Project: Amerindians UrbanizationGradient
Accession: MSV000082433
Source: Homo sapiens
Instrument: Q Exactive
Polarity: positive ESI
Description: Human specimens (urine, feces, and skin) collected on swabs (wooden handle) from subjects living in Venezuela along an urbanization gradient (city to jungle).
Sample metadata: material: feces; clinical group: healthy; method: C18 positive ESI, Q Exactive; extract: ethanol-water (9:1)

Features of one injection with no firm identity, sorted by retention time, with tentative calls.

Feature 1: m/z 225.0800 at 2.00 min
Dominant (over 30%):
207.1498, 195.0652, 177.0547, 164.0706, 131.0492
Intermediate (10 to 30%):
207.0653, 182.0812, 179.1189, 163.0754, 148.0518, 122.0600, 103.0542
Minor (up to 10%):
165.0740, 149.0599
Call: Small ions: 103.0542 C8H7+.

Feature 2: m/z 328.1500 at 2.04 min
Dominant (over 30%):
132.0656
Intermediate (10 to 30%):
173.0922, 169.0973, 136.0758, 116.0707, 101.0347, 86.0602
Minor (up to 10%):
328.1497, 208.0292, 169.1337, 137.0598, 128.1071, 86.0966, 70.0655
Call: Best ion formula, uncertain: C14H22N3O6+. (p = 0.54).
Peak assignments: 70.0655 C4H8N+ | 86.0602 C4H8NO+ | 86.0966 C5H12N+ | 101.0347 C3H5N2O2+ | 116.0707 C5H10NO2+ | 128.1071 C7H14NO+ | 132.0656 C5H10NO3+ | 136.0758 C8H10NO+ | 169.0973 C8H13N2O2+ | 169.1337 C9H17N2O+ | 173.0922 C7H13N2O3+ | 328.1497 precursor

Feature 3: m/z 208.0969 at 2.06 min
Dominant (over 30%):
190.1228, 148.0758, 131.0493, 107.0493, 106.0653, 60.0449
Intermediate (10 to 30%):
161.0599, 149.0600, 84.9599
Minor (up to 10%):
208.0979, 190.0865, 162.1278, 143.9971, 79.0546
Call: Tentatively 3-acetamido-3-phenylpropanoic acid, CC(=O)NC(CC(=O)O)c1ccccc1 (C11H13NO3, [M+H]+). (p = 0.62).
Structure candidates for C11H13NO3 [M+H]+, most likely first: 3-acetamido-3-phenylpropanoic acid, CC(=O)NC(CC(=O)O)c1ccccc1 (0.62) | other (0.38)
Peak assignments: 60.0449 C2H6NO+ | 79.0546 C6H7+ | 106.0653 C7H8N+ | 107.0493 C7H7O+ | 131.0493 C9H7O+ | 148.0758 C9H10NO+ | 149.0600 C9H9O2+ | 161.0599 C10H9O2+ | 190.0865 C11H12NO2+ | 208.0979 precursor
